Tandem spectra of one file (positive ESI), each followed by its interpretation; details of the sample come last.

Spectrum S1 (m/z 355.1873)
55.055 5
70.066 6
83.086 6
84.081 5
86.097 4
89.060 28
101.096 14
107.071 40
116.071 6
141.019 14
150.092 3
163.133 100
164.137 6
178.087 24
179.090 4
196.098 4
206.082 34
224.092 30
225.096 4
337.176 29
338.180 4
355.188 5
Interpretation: Best ion formula, uncertain: C17H27N2O6+. (p = 0.59). It comes off at 158 s.
Assigned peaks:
55.055 C4H7+
70.066 C4H8N+
83.086 C6H11+
84.081 C5H10N+
89.060 C4H9O2+
101.096 C6H13O+
107.071 C4H11O3+
116.071 C5H10NO2+
141.019 C6H5O4+
163.133 C8H19O3+
178.087 C10H12NO2+
206.082 C11H12NO3+
224.092 C11H14NO4+
337.176 C17H25N2O5+ (loss of H2O)
355.188 C17H27N2O6+ precursor

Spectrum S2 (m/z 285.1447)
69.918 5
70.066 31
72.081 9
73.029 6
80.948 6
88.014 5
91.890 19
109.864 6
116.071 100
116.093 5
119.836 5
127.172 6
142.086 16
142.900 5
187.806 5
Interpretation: Best ion formula, uncertain: C13H21N2O5+. Another ion of the same compound would help confirm this. (p = 0.78). It comes off at 167 s.
Assigned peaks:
70.066 C4H8N+
72.081 C4H10N+
73.029 C3H5O2+
116.071 C5H10NO2+
142.086 C7H12NO2+

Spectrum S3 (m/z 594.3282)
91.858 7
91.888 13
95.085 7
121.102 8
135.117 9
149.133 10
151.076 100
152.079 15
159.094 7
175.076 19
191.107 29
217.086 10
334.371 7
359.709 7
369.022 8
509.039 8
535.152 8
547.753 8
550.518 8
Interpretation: Ion C31H48NO10+, likely [M+NH4]+ of C31H44O10; structure open. A better scan would help confirm this. (p = 0.92). It comes off at 288 s.
Assigned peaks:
95.085 C7H11+
121.102 C9H13+
135.117 C10H15+
149.133 C11H17+
151.076 C9H11O2+
175.076 C11H11O2+
191.107 C12H15O2+
217.086 C13H13O3+

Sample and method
Organism or sample type: Mus musculus
Acquired on: Q Exactive
Material: feces
Treatment: mono-colonized with Clostridium perfringes
Data set: Mono-Colonized GF Reporter Mice
MassIVE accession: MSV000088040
